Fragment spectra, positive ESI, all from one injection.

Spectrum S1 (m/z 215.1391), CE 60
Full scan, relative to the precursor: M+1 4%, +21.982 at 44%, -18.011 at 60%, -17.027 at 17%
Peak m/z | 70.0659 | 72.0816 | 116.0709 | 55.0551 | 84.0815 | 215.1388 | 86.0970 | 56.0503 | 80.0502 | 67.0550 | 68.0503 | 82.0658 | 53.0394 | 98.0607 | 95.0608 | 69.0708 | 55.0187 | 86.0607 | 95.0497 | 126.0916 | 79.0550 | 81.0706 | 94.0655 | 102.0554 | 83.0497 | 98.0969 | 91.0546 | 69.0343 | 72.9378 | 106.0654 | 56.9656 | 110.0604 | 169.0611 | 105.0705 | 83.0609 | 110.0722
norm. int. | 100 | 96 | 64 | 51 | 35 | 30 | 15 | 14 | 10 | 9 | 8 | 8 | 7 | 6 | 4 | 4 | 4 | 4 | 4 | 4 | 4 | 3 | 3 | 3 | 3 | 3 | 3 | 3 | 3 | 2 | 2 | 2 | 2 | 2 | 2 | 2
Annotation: Tentatively Valylproline, CC(C)C(N)C(=O)N1CCCC1C(=O)O or a related isomer (C10H18N2O3, [M+H]+). Likely class: Carboxylic acids and derivatives. This scan alone may not settle the call. RT = 175 s.
Possible structures for C10H18N2O3 [M+H]+ (probability): Valylproline, CC(C)C(N)C(=O)N1CCCC1C(=O)O (0.54) | something else (0.46)
Annotated peaks: 53.0394 = C4H5+ | 55.0551 = C4H7+ | 56.0503 = C3H6N+ | 67.0550 = C5H7+ | 68.0503 = C4H6N+ | 69.0708 = C5H9+ | 70.0659 = C4H8N+ | 72.0816 = C4H10N+ | 80.0502 = C5H6N+ | 82.0658 = C5H8N+ | 84.0815 = C5H10N+ | 86.0970 = C5H12N+ | 95.0608 = C5H7N2+ | 98.0607 = C5H8NO+ | 116.0709 = C5H10NO2+ loss of C5H9NO | 215.1388 = C10H19N2O3+ (precursor)

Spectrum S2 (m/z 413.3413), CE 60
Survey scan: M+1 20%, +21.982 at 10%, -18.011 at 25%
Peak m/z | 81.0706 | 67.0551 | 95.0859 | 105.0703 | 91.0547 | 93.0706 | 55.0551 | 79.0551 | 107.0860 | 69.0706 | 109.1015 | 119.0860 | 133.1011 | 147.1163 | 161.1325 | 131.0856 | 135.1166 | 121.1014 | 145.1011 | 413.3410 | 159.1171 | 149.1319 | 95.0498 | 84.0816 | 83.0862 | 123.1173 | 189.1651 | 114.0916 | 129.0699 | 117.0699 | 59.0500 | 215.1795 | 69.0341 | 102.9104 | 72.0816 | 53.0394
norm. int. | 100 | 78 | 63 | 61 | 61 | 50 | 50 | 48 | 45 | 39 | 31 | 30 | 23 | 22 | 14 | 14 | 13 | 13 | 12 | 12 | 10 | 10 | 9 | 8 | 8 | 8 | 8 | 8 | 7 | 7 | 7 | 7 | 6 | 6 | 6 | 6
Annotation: Tentative composition C28H45O2+. RT = 467 s.
Annotated peaks: 53.0394 = C4H5+ | 55.0551 = C4H7+ | 59.0500 = C3H7O+ | 67.0551 = C5H7+ | 69.0341 = C4H5O+ | 69.0706 = C5H9+ | 79.0551 = C6H7+ | 81.0706 = C6H9+ | 83.0862 = C6H11+ | 91.0547 = C7H7+ | 93.0706 = C7H9+ | 95.0498 = C6H7O+ | 95.0859 = C7H11+ | 105.0703 = C8H9+ | 107.0860 = C8H11+ | 109.1015 = C8H13+ | 117.0699 = C9H9+ | 119.0860 = C9H11+ | 121.1014 = C9H13+ | 123.1173 = C9H15+ | 129.0699 = C10H9+ | 131.0856 = C10H11+ | 133.1011 = C10H13+ | 135.1166 = C10H15+ | 145.1011 = C11H13+ | 159.1171 = C12H15+ | 161.1325 = C12H17+ | 189.1651 = C14H21+ | 215.1795 = C16H23+ | 413.3410 = C28H45O2+ (precursor)

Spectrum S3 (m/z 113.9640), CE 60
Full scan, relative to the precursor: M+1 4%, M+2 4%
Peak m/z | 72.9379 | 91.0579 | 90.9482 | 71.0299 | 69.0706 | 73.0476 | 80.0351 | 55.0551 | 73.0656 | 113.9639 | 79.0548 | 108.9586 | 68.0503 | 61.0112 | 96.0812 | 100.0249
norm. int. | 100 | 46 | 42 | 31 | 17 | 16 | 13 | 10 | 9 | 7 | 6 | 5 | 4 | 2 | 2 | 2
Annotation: Likely iron adduct ion: FeC2H4NO+. RT = 220 s

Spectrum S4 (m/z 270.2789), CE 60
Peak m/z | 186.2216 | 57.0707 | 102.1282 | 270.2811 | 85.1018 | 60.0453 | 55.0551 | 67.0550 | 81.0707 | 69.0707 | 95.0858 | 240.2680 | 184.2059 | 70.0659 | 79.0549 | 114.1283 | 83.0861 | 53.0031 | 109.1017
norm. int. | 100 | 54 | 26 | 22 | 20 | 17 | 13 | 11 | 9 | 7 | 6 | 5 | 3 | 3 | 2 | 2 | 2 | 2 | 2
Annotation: Likely formula C17H35NO ([M+H]+, ion C17H36NO+). The spectrum may be mixed. RT = 327 s.
Possible structures for C17H35NO [M+H]+ (probability): 2-aminoheptadec-3-en-1-ol, CCCCCCCCCCCCCC=CC(N)CO (0.13) | something else (0.87)
Annotated peaks: 55.0551 = C4H7+ | 57.0707 = C4H9+ | 60.0453 = C2H6NO+ | 67.0550 = C5H7+ | 69.0707 = C5H9+ | 81.0707 = C6H9+ | 85.1018 = C6H13+ | 95.0858 = C7H11+ | 102.1282 = C6H16N+ | 186.2216 = C12H28N+ loss of C5H8O | 270.2811 = C17H36NO+ (precursor)

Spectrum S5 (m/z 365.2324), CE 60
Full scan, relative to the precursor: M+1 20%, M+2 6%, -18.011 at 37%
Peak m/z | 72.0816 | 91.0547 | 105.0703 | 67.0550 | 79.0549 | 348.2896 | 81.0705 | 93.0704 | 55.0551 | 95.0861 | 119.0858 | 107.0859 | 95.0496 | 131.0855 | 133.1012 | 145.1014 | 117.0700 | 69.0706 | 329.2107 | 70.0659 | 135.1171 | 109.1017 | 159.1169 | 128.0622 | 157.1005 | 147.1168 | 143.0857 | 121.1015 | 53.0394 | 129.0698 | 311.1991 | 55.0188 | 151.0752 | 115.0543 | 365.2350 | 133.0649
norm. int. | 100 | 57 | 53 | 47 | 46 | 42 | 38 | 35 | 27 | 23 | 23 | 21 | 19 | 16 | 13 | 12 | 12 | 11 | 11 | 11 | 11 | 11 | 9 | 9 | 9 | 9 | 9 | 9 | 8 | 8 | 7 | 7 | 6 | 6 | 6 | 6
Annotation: Small ions: 145.1014 C11H13+, 143.0857 C11H11+, 135.1171 C10H15+, 133.0649 C9H9O+, 121.1015 C9H13+, 119.0858 C9H11+, 117.0700 C9H9+, 115.0543 C9H7+, 109.1017 C8H13+, 107.0859 C8H11+, 105.0703 C8H9+, 95.0861 C7H11+, 95.0496 C6H7O+, 93.0704 C7H9+, 91.0547 C7H7+, 81.0705 C6H9+, 79.0549 C6H7+, 72.0816 C4H10N+, 70.0659 C4H8N+, 69.0706 C5H9+. RT = 247 s

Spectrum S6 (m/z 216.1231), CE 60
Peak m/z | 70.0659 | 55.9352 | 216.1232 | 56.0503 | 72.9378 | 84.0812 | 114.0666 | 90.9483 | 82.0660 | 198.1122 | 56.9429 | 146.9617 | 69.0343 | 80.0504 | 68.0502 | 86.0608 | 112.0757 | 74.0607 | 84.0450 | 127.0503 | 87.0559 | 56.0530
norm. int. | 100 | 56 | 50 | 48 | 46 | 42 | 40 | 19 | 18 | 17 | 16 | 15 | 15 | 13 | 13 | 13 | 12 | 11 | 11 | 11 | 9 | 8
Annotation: Tentative composition C10H18NO4+. The spectrum may be mixed. RT = 113 s.
Annotated peaks: 56.0503 = C3H6N+ | 68.0502 = C4H6N+ | 69.0343 = C4H5O+ | 70.0659 = C4H8N+ | 74.0607 = C3H8NO+ | 80.0504 = C5H6N+ | 82.0660 = C5H8N+ | 84.0450 = C4H6NO+ | 84.0812 = C5H10N+ | 86.0608 = C4H8NO+ | 112.0757 = C6H10NO+ | 216.1232 = C10H18NO4+ (precursor)

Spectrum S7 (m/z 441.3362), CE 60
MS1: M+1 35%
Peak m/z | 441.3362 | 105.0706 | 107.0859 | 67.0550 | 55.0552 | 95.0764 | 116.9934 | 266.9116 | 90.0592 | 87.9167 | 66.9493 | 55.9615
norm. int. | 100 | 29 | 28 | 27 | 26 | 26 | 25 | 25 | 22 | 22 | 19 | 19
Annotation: Tentative composition C29H45O3+. RT = 9 s

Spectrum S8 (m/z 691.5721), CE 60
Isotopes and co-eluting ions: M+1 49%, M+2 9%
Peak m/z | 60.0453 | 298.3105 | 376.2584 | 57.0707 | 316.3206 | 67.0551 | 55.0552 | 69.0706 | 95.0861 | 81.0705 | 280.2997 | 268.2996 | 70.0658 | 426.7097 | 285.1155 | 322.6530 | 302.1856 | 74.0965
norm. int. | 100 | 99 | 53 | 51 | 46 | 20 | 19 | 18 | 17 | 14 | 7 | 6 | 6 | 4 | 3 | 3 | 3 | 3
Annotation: Small ions: 95.0861 C7H11+, 81.0705 C6H9+, 70.0658 C4H8N+, 69.0706 C5H9+. RT = 385 s

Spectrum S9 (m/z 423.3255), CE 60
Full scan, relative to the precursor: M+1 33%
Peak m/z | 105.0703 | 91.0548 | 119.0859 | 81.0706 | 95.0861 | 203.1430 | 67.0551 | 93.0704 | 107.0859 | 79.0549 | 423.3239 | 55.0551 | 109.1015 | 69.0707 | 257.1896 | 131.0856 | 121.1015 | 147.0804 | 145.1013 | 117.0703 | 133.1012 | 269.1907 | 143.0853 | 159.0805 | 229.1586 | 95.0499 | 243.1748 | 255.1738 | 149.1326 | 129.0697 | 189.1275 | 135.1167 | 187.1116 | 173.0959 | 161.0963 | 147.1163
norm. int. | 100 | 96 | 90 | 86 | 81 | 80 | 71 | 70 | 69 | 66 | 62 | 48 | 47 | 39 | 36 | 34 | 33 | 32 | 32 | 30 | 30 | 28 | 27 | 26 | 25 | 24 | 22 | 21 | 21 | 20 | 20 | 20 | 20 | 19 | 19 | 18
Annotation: Candidate ion formulas, none certain: C29H43O2+ 0.86. If C29H43O2+: main product ions: 269.1907 C19H25O+, 243.1748 C17H23O+, 203.1430 C14H19O+, 189.1275 C13H17O+, 187.1116 C13H15O+, 173.0959 C12H13O+, 161.0963 C11H13O+, 159.0805 C11H11O+, 149.1326 C11H17+, 147.0804 C10H11O+, 145.1013 C11H13+, 143.0853 C11H11+, 135.1167 C10H15+, 133.1012 C10H13+, 131.0856 C10H11+, 129.0697 C10H9+, 121.1015 C9H13+, 119.0859 C9H11+, 117.0703 C9H9+, 109.1015 C8H13+, 107.0859 C8H11+, 105.0703 C8H9+, 95.0861 C7H11+, 95.0499 C6H7O+, 93.0704 C7H9+, 91.0548 C7H7+, 81.0706 C6H9+, 79.0549 C6H7+, 69.0707 C5H9+, 67.0551 C5H7+, 55.0551 C4H7+. RT = 567 s

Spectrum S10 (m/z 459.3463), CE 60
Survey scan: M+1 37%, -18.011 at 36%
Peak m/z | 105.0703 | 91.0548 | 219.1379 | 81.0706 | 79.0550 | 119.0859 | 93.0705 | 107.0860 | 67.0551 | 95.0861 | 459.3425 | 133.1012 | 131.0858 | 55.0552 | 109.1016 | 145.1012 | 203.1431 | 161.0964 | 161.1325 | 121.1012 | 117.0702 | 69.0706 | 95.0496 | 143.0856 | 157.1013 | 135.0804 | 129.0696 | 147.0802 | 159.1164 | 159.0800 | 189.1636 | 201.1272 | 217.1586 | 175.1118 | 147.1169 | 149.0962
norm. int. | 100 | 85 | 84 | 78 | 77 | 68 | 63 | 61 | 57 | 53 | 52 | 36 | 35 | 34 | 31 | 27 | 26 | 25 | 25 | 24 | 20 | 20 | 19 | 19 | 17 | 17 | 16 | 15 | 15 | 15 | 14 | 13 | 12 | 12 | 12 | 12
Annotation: Small ions: 161.0964 C11H13O+, 157.1013 C12H13+, 133.1012 C10H13+, 131.0858 C10H11+, 121.1012 C9H13+, 119.0859 C9H11+, 117.0702 C9H9+, 109.1016 C8H13+, 107.0860 C8H11+, 105.0703 C8H9+, 95.0861 C7H11+, 95.0496 C6H7O+, 93.0705 C7H9+, 91.0548 C7H7+, 81.0706 C6H9+, 79.0550 C6H7+, 69.0706 C5H9+. RT = 338 s

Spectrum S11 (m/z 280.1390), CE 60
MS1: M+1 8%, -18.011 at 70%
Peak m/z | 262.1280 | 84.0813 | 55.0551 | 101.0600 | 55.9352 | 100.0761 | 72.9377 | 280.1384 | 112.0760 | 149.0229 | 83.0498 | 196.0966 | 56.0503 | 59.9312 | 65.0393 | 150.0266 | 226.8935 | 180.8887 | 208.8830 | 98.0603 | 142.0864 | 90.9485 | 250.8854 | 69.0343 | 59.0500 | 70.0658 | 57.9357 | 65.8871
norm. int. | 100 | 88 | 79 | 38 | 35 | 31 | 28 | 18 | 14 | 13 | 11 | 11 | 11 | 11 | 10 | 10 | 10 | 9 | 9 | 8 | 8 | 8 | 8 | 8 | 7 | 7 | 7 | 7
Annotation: Likely formula C11H21NO7 ([M+H]+, ion C11H22NO7+). RT = 142 s.
Possible structures for C11H21NO7 [M+H]+ (probability): O=C(O)CCCCNCC(=O)C(O)C(O)C(O)CO (0.18) | O=C(O)CCCCNCC1(O)OC(CO)C(O)C1O (in silico) (0.11) | something else (0.71)
Annotated peaks: 55.0551 = C4H7+ | 56.0503 = C3H6N+ | 59.0500 = C3H7O+ | 65.0393 = C5H5+ | 69.0343 = C4H5O+ | 70.0658 = C4H8N+ | 83.0498 = C5H7O+ | 84.0813 = C5H10N+ | 98.0603 = C5H8NO+ | 100.0761 = C5H10NO+ | 101.0600 = C5H9O2+ | 112.0760 = C6H10NO+ | 142.0864 = C7H12NO2+ | 280.1384 = C11H22NO7+ (precursor)

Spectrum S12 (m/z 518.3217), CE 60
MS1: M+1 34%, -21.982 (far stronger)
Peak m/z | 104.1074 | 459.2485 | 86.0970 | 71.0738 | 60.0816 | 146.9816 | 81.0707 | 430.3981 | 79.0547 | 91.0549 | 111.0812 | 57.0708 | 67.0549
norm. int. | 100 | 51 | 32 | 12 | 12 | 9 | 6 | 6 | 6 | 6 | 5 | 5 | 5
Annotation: Likely the lipid LPC 16:0 (C24H50NO7P, [M+Na]+). RT = 470 s.
Annotated peaks: 57.0708 = C4H9+ | 60.0816 = C3H10N+ | 67.0549 = C5H7+ | 79.0547 = C6H7+ | 81.0707 = C6H9+ | 86.0970 = C5H12N+ | 91.0549 = C7H7+ | 104.1074 = C5H14NO+ | 111.0812 = C7H11O+ | 146.9816 = C2H5NaO4P+

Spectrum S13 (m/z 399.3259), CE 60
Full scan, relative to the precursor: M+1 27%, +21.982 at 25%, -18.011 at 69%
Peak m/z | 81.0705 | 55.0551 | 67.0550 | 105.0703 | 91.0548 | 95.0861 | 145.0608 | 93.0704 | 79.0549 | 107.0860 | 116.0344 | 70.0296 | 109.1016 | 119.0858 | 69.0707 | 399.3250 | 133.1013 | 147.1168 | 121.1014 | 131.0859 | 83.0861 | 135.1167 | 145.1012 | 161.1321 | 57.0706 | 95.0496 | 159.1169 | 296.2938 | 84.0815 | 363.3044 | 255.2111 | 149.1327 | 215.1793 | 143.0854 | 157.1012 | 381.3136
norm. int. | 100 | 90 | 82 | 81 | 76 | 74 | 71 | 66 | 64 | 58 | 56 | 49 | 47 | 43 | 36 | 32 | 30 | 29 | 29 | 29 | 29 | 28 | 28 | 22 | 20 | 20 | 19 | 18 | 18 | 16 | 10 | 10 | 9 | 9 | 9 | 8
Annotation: Small ions: 149.1327 C11H17+, 133.1013 C10H13+, 131.0859 C10H11+, 121.1014 C9H13+, 119.0858 C9H11+, 116.0344 C4H6NO3+, 109.1016 C8H13+, 107.0860 C8H11+, 105.0703 C8H9+, 95.0861 C7H11+, 95.0496 C6H7O+, 93.0704 C7H9+, 91.0548 C7H7+, 84.0815 C5H10N+, 83.0861 C6H11+, 81.0705 C6H9+, 79.0549 C6H7+, 69.0707 C5H9+, 67.0550 C5H7+, 57.0706 C4H9+. RT = 446 s

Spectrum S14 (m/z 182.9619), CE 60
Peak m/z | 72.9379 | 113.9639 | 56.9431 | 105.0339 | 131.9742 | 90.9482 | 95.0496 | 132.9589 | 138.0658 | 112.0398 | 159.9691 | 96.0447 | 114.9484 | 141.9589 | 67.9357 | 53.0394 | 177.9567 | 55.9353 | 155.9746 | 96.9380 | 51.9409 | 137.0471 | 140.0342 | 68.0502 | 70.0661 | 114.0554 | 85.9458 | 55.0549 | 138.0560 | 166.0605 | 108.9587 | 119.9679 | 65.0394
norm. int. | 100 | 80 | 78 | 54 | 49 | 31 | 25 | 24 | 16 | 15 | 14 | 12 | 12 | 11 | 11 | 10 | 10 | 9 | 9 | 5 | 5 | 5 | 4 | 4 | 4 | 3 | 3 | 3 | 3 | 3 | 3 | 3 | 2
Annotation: Likely inorganic or metal-containing ion. The spectrum may be mixed. RT = 132 s

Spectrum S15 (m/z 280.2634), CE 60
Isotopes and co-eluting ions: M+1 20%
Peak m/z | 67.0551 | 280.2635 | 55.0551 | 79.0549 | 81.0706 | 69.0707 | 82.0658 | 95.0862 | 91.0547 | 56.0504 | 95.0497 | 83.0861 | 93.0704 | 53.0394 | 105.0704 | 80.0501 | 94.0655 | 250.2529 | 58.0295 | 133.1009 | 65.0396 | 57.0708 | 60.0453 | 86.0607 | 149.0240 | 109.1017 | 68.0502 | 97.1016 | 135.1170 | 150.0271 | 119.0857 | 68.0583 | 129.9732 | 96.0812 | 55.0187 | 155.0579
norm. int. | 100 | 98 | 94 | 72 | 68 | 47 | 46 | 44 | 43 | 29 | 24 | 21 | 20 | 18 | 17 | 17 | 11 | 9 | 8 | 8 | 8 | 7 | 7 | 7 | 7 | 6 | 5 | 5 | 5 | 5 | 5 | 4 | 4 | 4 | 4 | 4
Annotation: A weak lead: SPB 18:2;O2, C18H35NO2, [M+H-H2O]+. RT = 319 s.
Annotated peaks: 53.0394 = C4H5+ | 55.0187 = C3H3O+ | 55.0551 = C4H7+ | 56.0504 = C3H6N+ | 57.0708 = C4H9+ | 58.0295 = C2H4NO+ | 60.0453 = C2H6NO+ | 65.0396 = C5H5+ | 67.0551 = C5H7+ | 68.0502 = C4H6N+ | 69.0707 = C5H9+ | 79.0549 = C6H7+ | 80.0501 = C5H6N+ | 81.0706 = C6H9+ | 82.0658 = C5H8N+ | 83.0861 = C6H11+ | 86.0607 = C4H8NO+ | 91.0547 = C7H7+ | 93.0704 = C7H9+ | 94.0655 = C6H8N+ | 95.0497 = C6H7O+ | 95.0862 = C7H11+ | 96.0812 = C6H10N+ | 97.1016 = C7H13+ | 105.0704 = C8H9+ | 109.1017 = C8H13+ | 119.0857 = C9H11+ | 133.1009 = C10H13+ | 135.1170 = C10H15+ | 280.2635 = C18H34NO+ (precursor)

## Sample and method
Source: Rattus norvegicus
MS platform: Thermo Q Exactive Orbitrap
Material: feces
Treatment: Rhododendron molle extract
Health: CCl4-induced liver fibrosis
Dose: 0.315 g/kg body weight
Time: 2 weeks
This injection: chromatography: Reversed phase; ACQUITY UPLC HSS T3 (100 x 2.1mm, 1.8um)
Study: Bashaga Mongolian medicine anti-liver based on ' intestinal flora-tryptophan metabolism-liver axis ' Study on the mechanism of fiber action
